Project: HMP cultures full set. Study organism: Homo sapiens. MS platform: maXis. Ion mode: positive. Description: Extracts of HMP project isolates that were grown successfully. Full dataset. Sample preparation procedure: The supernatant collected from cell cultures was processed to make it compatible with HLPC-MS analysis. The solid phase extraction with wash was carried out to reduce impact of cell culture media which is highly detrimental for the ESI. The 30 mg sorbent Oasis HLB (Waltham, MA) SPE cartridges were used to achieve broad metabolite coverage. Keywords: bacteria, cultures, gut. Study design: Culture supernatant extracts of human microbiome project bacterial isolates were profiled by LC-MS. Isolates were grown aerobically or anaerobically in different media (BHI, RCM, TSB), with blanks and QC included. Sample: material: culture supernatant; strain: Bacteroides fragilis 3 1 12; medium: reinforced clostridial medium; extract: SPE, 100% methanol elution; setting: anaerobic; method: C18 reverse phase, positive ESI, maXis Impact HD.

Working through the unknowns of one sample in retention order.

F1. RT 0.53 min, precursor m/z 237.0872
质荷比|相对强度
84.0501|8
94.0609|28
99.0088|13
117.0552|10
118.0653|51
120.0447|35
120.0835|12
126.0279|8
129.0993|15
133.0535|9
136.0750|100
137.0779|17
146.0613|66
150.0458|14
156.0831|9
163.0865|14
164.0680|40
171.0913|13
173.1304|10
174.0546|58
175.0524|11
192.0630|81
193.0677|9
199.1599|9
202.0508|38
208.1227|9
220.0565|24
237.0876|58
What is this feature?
Probably not a sample metabolite as such: calcium adduct ion, CaC7H19NO5+.

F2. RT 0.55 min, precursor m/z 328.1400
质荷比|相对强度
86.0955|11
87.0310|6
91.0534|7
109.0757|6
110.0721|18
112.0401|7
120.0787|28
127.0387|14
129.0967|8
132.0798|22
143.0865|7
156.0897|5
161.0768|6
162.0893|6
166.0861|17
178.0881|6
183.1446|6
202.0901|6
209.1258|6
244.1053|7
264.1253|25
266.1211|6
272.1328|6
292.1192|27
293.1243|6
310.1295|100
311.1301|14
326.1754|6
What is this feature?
Likely formula C15H21NO7 ([M+H]+, ion C15H22NO7+).
Annotated peaks: m/z 310.1295 C15H20NO6+ loss of H2O; m/z 292.1192 C15H18NO5+ loss of 2 H2O; m/z 166.0861 C9H12NO2+; m/z 132.0798 C9H10N+; m/z 127.0387 C6H7O3+; m/z 112.0401 C5H6NO2+; m/z 91.0534 C7H7+; m/z 86.0955 C5H12N+

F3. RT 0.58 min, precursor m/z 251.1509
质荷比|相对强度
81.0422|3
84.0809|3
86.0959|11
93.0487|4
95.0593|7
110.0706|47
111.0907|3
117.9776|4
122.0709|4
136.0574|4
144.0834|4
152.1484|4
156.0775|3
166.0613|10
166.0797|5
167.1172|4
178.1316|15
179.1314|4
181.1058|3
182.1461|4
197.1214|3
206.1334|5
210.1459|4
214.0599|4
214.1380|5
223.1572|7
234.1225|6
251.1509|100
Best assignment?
Likely formula C12H18N4O2 ([M+H]+, ion C12H19N4O2+). Likely class: Carboxylic acids and derivatives.
Annotated peaks: m/z 251.1509 C12H19N4O2+ precursor; m/z 234.1225 C12H16N3O2+ loss of NH3; m/z 167.1172 C9H15N2O+ loss of C3H4N2O; m/z 166.0613 C7H8N3O2+ loss of C5H11N; m/z 156.0775 C6H10N3O2+ loss of C6H9N; m/z 122.0709 C6H8N3+; m/z 111.0907 C6H11N2+; m/z 110.0706 C5H8N3+; m/z 95.0593 C5H7N2+; m/z 86.0959 C5H12N+; m/z 84.0809 C5H10N+

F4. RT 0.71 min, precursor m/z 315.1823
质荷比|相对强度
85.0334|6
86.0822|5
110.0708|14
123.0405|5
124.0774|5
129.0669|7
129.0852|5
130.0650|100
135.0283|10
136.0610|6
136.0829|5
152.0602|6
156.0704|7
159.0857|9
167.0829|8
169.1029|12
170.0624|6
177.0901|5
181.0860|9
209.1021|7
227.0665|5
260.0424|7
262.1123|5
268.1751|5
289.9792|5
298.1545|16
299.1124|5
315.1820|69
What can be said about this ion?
Likely formula C17H22N4O2 ([M+H]+, ion C17H23N4O2+). This scan alone may not settle the call.
Annotated peaks: m/z 315.1820 C17H23N4O2+ precursor; m/z 298.1545 C17H20N3O2+ loss of NH3; m/z 209.1021 C9H13N4O2+; m/z 177.0901 C11H13O2+; m/z 130.0650 C9H8N+; m/z 110.0708 C5H8N3+

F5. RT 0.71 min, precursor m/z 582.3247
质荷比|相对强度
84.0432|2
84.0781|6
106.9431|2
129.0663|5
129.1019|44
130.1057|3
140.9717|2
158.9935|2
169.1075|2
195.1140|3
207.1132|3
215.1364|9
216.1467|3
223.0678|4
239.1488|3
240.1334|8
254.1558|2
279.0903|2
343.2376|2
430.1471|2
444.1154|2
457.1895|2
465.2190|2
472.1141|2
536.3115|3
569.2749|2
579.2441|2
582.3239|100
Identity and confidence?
Likely formula C26H43N7O8 ([M+H]+, ion C26H44N7O8+). Likely class: Polypeptides. This scan alone may not settle the call.
Annotated peaks: m/z 582.3239 C26H44N7O8+ precursor; m/z 465.2190 C23H33N2O8+; m/z 343.2376 C21H31N2O2+; m/z 279.0903 C20H11N2+; m/z 240.1334 C11H18N3O3+; m/z 207.1132 C11H15N2O2+; m/z 169.1075 C7H13N4O+; m/z 129.1019 C6H13N2O+; m/z 129.0663 C5H9N2O2+; m/z 84.0432 C4H6NO+

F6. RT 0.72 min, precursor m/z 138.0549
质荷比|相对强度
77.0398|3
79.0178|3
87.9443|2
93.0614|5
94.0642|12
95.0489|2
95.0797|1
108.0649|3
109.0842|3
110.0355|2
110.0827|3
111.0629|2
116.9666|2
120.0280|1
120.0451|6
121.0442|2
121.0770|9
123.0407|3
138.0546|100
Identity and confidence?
Ion formula C7H8NO2+; adduct and structure open.

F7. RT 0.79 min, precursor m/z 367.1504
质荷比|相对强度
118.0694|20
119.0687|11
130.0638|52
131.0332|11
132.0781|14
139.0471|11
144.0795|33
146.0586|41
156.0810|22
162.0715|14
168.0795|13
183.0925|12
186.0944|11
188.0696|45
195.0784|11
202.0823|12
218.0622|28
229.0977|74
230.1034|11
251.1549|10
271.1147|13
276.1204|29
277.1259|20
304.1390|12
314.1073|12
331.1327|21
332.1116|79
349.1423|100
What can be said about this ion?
Ion formula C17H23N2O7+; adduct and structure open.
Annotated peaks: m/z 332.1116 C17H18NO6+ loss of H2O + NH3; m/z 276.1204 C15H18NO4+ loss of C2H5NO3; m/z 271.1147 C13H19O6+ loss of C4H4N2O; m/z 229.0977 C13H13N2O2+; m/z 195.0784 C14H11O+; m/z 188.0696 C11H10NO2+; m/z 183.0925 C12H11N2+; m/z 168.0795 C12H10N+; m/z 156.0810 C11H10N+; m/z 146.0586 C9H8NO+; m/z 144.0795 C10H10N+; m/z 131.0332 C5H7O4+; m/z 130.0638 C9H8N+; m/z 119.0687 C5H11O3+

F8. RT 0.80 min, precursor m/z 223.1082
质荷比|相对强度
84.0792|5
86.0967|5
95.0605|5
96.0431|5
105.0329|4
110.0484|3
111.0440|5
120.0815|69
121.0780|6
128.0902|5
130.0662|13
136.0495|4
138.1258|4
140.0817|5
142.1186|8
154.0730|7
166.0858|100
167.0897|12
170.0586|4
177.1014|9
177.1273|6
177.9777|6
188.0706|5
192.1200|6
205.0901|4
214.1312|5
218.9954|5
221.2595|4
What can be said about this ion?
Likely Glycyl-phenylalanine, NCC(=O)NC(Cc1ccccc1)C(=O)O or a close isomer (C11H14N2O3, [M+H]+). Likely class: Carboxylic acids and derivatives.
Possible structures for C11H14N2O3 [M+H]+ (probability): 88% Glycyl-phenylalanine, NCC(=O)NC(Cc1ccccc1)C(=O)O; 12% something else
Annotated peaks: m/z 188.0706 C11H10NO2+ loss of H2O + NH3; m/z 177.1014 C10H13N2O+ loss of CH2O2; m/z 170.0586 C11H8NO+ loss of 2 H2O + NH3; m/z 166.0858 C9H12NO2+ loss of C2H3NO; m/z 120.0815 C8H10N+; m/z 111.0440 C6H7O2+; m/z 105.0329 C7H5O+; m/z 96.0431 C5H6NO+; m/z 95.0605 C5H7N2+; m/z 86.0967 C5H12N+

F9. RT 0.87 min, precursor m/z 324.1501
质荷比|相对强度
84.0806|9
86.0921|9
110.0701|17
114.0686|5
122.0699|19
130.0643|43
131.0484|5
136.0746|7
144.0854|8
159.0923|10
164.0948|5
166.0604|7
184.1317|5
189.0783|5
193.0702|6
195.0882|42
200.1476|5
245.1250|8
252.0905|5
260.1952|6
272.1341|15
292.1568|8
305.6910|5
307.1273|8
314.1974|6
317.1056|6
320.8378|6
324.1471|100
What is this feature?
Mass differences fit C6H12O6 to 144.0854. Fragments with one fitting formula: 130.0643 C9H8N+, 84.0806 C5H10N+. Often a marker: 130.0643 (indole methylene), 84.0806 (lysine or pipecolate immonium); isomers are possible. No confident formula. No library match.

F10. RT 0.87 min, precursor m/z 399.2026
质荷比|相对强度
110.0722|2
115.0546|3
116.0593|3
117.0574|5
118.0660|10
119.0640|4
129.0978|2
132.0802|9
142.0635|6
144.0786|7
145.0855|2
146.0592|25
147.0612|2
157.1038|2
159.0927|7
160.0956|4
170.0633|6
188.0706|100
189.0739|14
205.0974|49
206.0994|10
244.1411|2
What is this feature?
Fragments with one fitting formula: 132.0802 C9H10N+, 118.0660 C8H8N+. No confident formula. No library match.

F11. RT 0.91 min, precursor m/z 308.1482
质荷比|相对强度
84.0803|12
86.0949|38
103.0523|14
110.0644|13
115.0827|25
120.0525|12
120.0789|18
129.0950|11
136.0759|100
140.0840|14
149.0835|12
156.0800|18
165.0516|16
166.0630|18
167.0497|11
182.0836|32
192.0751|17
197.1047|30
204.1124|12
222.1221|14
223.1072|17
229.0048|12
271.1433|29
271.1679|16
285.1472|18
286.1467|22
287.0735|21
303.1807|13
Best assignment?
Ion formula C16H22NO5+; adduct and structure open. This scan alone may not settle the call.

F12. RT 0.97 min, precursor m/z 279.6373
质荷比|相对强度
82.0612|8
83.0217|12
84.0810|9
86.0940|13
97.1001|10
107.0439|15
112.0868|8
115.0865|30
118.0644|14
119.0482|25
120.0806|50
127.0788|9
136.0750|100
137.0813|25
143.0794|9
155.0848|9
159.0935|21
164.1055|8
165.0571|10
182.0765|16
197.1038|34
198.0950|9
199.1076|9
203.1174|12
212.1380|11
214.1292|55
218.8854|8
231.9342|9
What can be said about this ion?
No confident formula. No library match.

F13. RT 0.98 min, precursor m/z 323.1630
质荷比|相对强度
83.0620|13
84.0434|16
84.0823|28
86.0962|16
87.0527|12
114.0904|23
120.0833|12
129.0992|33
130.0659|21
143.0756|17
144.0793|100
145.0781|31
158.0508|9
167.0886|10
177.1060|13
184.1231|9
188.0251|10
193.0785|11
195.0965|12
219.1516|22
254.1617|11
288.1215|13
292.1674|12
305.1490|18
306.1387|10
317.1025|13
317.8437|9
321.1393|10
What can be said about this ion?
Mass differences fit C6H10O4 to 177.1060, C8H13NO5 to 120.0833. Fragments with one fitting formula: 130.0659 C9H8N+, 86.0962 C5H12N+. Often a marker: 130.0659 (indole methylene), 86.0962 (leucine or isoleucine immonium); isomers are possible. No confident formula. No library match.

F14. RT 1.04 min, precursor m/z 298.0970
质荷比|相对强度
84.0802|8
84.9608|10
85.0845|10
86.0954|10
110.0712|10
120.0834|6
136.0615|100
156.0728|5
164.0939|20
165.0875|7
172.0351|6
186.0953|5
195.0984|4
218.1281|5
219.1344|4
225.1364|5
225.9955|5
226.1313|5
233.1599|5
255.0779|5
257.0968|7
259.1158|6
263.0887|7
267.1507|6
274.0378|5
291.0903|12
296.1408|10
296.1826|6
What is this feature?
Ion formula probably C11H16N5O3S+.
Annotated peaks: m/z 186.0953 C9H16NOS+; m/z 164.0939 C9H12N2O+•; m/z 136.0615 C5H6N5+; m/z 110.0712 C5H8N3+; m/z 86.0954 C5H12N+; m/z 84.0802 C5H10N+

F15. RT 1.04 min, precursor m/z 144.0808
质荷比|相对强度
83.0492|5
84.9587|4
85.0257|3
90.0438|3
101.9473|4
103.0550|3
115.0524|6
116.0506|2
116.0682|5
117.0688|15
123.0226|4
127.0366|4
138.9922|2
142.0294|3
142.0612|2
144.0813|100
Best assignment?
Ion formula probably C10H10N+.
